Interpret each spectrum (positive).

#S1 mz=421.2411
177.088:60 "C7H9N6+"
178.091:7
207.098:63
208.104:5
223.127:4
253.143:8
283.152:100
284.159:11
301.164:3
313.159:3
329.192:13 "C13H25N6O4+"
359.204:70 "C14H27N6O5+"
360.204:4
377.209:10
419.077:4
Which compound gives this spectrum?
Likely COCOCN(COC)c1nc(N(COC)COC)nc(N(COC)COC)n1 (C16H32N6O7, [M+H]+). Observed at 246 s.
Candidates for C16H32N6O7 [M+H]+, with the chance of each: 0.73 COCOCN(COC)c1nc(N(COC)COC)nc(N(COC)COC)n1; 0.27 other

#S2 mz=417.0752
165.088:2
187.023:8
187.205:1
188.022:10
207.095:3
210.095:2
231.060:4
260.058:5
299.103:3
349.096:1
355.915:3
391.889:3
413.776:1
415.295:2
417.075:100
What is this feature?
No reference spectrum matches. Candidate ion formulas, none certain: C19H17N2O7S+, score 0.17. Observed at 246 s.

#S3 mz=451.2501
177.087:75
178.091:13
180.103:4
207.098:96
207.131:7
208.099:15
223.132:5
237.109:3
253.142:15
267.120:19 "C9H19N2O7+"
268.117:6
271.136:3
283.149:100 "C10H23N2O7+"
283.187:6
284.152:11
284.252:3
301.157:10
313.168:6
322.245:3
329.192:11
343.174:22 "C15H25N3O6+•"
343.217:5 "C12H31N4O7+"
344.179:7
359.204:99 "C14H27N6O5+"
359.261:3
360.207:23
361.215:6
366.850:4
376.838:3
377.213:17 "C14H29N6O6+"
419.217:7
What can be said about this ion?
Ion formula probably C17H35N6O8+. Observed at 249 s.
Candidates for C17H34N6O8 [M+H]+, with the chance of each: 0.17 COCOCN(COC)c1nc(N(COC)COC)nc(N(COC)COCOC)n1; 0.83 other

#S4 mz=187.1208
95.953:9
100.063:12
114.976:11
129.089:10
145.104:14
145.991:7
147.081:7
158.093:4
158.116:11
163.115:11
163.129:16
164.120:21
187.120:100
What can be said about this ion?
Composition C10H16N2Na+; not identified further. This ion alone may not settle the call. Observed at 251 s.

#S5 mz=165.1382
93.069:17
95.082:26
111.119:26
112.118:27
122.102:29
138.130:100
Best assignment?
Ion formula probably C10H17N2+. This scan alone may not settle the call. Much of the strong signal is not assigned to this ion. Observed at 252 s.

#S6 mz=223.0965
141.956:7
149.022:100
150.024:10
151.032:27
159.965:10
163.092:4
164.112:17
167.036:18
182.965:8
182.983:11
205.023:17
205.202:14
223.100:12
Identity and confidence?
Ion C12H15O4+, likely [M+H]+ of C12H14O4; structure open. Observed at 252 s.

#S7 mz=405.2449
118.092:16
150.125:8
177.085:57
178.080:11
207.096:100
253.141:9 "C9H21N2O6+"
269.864:15
279.989:7
283.157:51
284.150:9
296.027:11
296.127:13
297.165:49
298.118:6
302.110:9
317.058:11
329.187:12
343.207:5 "C14H27N6O4+"
355.150:12
359.201:12 "C14H27N6O5+"
373.221:27 "C15H29N6O5+"
376.266:9
391.255:9
Best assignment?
Ion C16H33N6O6+, likely [M+H]+ of C16H32N6O6; structure open. Observed at 256 s.
Candidates for C16H32N6O6 [M+H]+, with the chance of each: 0.46 CCOCN(COC)c1nc(N(COC)COC)nc(N(COC)COC)n1; 0.54 other

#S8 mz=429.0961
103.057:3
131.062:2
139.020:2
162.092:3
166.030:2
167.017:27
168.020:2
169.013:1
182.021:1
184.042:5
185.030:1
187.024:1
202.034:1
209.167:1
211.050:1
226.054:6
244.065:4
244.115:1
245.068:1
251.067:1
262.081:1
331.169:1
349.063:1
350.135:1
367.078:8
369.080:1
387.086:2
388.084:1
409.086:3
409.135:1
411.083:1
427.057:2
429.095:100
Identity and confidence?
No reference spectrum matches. Candidate ion formulas, none certain: C18H19F2N2O6S+, score 0.18. Observed at 260 s.

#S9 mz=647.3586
163.071:10 "C5H11N2O4+"
164.075:11
165.088:12
173.014:16
177.088:88
179.101:19
195.101:11 "C11H15O3+"
207.099:100 "C8H11N6O+"
208.094:16
225.116:38
225.158:18
239.121:19
240.122:14 "C12H18NO4+"
253.101:14
253.144:39
283.155:41
285.162:14
315.180:61
329.192:11
335.137:11
345.190:24
359.206:44
360.201:11
413.016:17
481.884:11
512.080:13
552.282:10 "C18H38N11O9+"
565.443:12
583.295:24 "C23H39N10O8+"
583.334:14
584.305:23 "C23H40N10O8+•"
585.301:10
591.561:10
607.090:11
615.332:76 "C23H43N12O8+"
616.340:27 "C23H44N12O8+•"
Annotation?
Ion C24H47N12O9+, likely [M+H]+ of C24H46N12O9; structure open. This scan alone may not settle the call. Observed at 264 s.
Candidates for C24H46N12O9 [M+H]+, with the chance of each: 0.45 COCN(COC)c1nc(NCOCNc2nc(N(COC)COC)nc(N(COC)COC)n2)nc(N(COC)COC)n1; 0.55 other

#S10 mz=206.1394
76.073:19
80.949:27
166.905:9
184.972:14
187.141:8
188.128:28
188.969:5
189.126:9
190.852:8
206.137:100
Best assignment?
Tentatively Dexpanthenol, CC(C)(CO)C(O)C(=O)NCCCO (C9H19NO4, [M+H]+). Observed at 264 s.

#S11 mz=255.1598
139.074:4
149.136:3
191.143:8 "C13H19O+"
193.155:4
195.137:100 "C12H19O2+"
196.144:6
199.095:5
255.159:72 "C14H23O4+ (precursor)"
Best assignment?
Ion C14H23O4+, likely [M+H]+ of C14H22O4; structure open. This scan alone may not settle the call. Observed at 267 s.

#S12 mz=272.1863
109.099:6
127.072:4
149.136:5
179.107:4 "C11H15O2+"
185.081:4 "C9H13O4+"
191.145:7
192.149:4
195.139:60 "C12H19O2+"
196.140:9
210.118:6
211.165:4
228.197:4 "C13H26NO2+"
237.145:4
255.158:100 "C14H23O4+"
256.159:14
What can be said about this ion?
Ion formula probably C14H26NO4+. This scan alone may not settle the call. Observed at 267 s.

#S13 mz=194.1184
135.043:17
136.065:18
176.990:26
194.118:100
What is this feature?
Ion formula probably C11H16NO2+. Observed at 267 s.

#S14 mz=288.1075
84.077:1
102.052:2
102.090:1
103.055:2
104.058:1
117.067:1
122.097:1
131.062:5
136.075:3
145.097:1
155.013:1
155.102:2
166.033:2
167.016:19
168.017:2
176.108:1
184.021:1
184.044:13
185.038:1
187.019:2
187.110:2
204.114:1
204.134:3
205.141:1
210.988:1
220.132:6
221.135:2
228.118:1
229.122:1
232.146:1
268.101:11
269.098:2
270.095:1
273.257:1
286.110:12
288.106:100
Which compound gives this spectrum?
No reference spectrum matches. Formula: undetermined. Precursor loses HF to 268.101. Low-mass fragments fit 122.097 C8H12N+, 103.055 C8H7+. Observed at 270 s.

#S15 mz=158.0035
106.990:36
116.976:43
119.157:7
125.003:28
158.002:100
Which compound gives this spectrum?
Reads as inorganic or metal-containing ion. This scan alone may not settle the call. Observed at 270 s.

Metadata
Species: Homo sapiens
Acquired on: maXis
Sample: extract: methanol-water (4:1); dentition stage: Primary; clinical group: healthy, caries free; method: C18 reverse phase, ESI positive, maXis; material: saliva
Data set: Children Saliva
